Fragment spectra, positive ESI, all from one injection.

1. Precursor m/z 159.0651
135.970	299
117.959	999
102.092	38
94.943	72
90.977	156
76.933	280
Likely inorganic or metal-containing ion. tR 459 s.

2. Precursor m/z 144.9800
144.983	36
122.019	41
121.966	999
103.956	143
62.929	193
Likely inorganic or metal-containing ion. tR 461 s.

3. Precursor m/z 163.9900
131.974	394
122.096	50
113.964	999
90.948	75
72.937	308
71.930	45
Likely inorganic or metal-containing ion. tR 461 s.

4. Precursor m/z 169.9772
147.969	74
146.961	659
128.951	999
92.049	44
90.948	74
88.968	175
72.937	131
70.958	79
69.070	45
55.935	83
Likely inorganic or metal-containing ion. tR 462 s.

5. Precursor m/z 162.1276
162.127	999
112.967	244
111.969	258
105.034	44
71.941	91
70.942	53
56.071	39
Composition C11H16N+; not identified further. This ion alone may not settle the call. tR 463 s.

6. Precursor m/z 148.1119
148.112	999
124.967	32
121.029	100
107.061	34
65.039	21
Tentative composition C10H14N+. A better scan would help confirm this. tR 464 s.

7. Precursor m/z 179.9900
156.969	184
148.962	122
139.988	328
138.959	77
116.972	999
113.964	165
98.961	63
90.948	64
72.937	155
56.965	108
Likely inorganic or metal-containing ion. tR 466 s.

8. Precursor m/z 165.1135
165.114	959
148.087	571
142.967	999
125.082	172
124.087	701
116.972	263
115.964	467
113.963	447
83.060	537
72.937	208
Tentative composition C8H13N4+. tR 467 s.

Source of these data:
Organism: Rattus
Instrument: Q Exactive
Preparation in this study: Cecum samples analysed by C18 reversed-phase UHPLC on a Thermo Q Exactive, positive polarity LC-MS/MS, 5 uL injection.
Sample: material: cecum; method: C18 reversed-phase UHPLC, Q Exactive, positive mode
Dataset: SEED - Rat Cecum
Keywords: SEED, CMI, rat, cecum
